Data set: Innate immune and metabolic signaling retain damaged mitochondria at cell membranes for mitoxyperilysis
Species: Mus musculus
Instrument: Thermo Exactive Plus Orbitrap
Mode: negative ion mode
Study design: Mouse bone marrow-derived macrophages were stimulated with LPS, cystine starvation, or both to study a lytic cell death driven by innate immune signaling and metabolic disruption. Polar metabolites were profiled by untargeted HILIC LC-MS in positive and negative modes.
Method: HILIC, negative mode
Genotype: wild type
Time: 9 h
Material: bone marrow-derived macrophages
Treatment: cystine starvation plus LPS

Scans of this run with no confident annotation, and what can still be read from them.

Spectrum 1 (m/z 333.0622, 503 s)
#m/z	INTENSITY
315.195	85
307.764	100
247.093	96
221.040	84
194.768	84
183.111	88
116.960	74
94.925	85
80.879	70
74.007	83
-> Ion formula probably C11H15ClN5O3S-. The selected precursor is its M+1 isotope peak.

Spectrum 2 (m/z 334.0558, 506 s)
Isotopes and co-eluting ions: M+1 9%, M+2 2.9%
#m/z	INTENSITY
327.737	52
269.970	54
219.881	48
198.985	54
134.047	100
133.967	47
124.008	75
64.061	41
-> [M+Cl]- of C11H15N5O3S, probably 5'-methylthioadenosine, CSCC1OC(n2cnc3c(N)ncnc32)C(O)C1O. The selected precursor is its M+2 isotope peak.

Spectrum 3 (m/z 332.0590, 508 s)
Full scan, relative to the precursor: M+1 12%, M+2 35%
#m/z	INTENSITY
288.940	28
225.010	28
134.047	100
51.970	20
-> [M+Cl]- of C11H15N5O3S, probably 5'-methylthioadenosine, CSCC1OC(n2cnc3c(N)ncnc32)C(O)C1O.
Ranked candidates for C11H15N5O3S [M+Cl]-: 0.77 5'-methylthioadenosine, CSCC1OC(n2cnc3c(N)ncnc32)C(O)C1O | 0.23 something else
Peak assignments: 134.047 C5H4N5- deprotonated adenine | 225.010 C6H10ClN2O3S-

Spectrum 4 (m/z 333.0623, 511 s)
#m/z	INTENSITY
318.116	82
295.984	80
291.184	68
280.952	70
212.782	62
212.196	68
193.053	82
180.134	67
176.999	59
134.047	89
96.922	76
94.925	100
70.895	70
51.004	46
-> Ion formula probably C11H15ClN5O3S-. The selected precursor is its M+1 isotope peak.

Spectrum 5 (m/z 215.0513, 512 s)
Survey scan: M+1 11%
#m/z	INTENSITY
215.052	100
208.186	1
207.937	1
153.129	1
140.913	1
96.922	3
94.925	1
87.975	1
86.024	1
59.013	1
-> Fragments with one fitting formula: 86.024 C3H4NO2-, 59.013 C2H3O2-.

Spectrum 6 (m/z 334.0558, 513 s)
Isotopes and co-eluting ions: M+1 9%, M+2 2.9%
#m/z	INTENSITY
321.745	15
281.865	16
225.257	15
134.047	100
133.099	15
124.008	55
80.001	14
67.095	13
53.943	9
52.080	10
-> [M+Cl]- of C11H15N5O3S; best candidate, uncertain: 5'-methylthioadenosine, CSCC1OC(n2cnc3c(N)ncnc32)C(O)C1O. The selected precursor is its M+2 isotope peak.

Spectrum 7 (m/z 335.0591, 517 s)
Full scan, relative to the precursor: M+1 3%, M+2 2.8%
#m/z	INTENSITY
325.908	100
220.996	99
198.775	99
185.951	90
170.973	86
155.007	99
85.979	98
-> Likely inorganic or metal-containing ion.

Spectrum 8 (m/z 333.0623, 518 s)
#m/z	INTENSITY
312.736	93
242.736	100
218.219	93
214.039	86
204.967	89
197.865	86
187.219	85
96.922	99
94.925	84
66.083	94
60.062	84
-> Ion formula probably C11H15ClN5O3S-. The selected precursor is its M+1 isotope peak.

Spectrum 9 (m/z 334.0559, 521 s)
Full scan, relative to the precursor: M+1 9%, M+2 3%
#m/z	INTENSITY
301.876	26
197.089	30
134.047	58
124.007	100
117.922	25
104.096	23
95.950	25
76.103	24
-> [M+Cl]- of C11H15N5O3S; best candidate, uncertain: 5'-methylthioadenosine, CSCC1OC(n2cnc3c(N)ncnc32)C(O)C1O. The selected precursor is its M+2 isotope peak.

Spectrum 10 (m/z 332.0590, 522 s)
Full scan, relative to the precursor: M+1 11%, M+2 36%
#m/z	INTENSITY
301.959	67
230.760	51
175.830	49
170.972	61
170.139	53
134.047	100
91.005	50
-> [M+Cl]- of C11H15N5O3S; best candidate, uncertain: 5'-methylthioadenosine, CSCC1OC(n2cnc3c(N)ncnc32)C(O)C1O. Much of the strong signal is not assigned to this ion.

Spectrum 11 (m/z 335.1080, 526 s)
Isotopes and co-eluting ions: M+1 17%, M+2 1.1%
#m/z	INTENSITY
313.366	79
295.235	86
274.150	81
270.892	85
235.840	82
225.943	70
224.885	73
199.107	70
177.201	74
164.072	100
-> Ion formula probably C16H19N2O4S-. Another ion of the same compound would help confirm this. Much of the strong signal is not assigned to this ion.

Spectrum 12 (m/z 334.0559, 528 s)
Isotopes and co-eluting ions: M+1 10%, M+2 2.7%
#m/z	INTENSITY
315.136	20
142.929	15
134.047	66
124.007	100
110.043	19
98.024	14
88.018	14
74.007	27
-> [M+Cl]- of C11H15N5O3S; best candidate, uncertain: 5'-methylthioadenosine, CSCC1OC(n2cnc3c(N)ncnc32)C(O)C1O. The selected precursor is its M+2 isotope peak.

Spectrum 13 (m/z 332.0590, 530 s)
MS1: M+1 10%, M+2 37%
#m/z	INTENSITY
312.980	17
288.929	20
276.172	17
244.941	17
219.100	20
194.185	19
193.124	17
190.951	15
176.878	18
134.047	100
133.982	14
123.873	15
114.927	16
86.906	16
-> [M+Cl]- of C11H15N5O3S; a weak lead is 5'-methylthioadenosine, CSCC1OC(n2cnc3c(N)ncnc32)C(O)C1O or something close to it.

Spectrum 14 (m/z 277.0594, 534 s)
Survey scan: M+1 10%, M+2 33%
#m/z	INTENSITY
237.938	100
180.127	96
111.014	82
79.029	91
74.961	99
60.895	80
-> Ion formula probably C10H14ClN2O5-. Another ion of the same compound would help confirm this. Much of the strong signal is not assigned to this ion.

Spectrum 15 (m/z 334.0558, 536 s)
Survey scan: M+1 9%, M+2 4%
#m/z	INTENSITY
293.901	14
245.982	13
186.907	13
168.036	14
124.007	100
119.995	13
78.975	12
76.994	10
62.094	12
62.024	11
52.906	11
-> [M+Cl]- of C11H15N5O3S; best candidate, uncertain: 5'-methylthioadenosine, CSCC1OC(n2cnc3c(N)ncnc32)C(O)C1O. The selected precursor is its M+2 isotope peak.
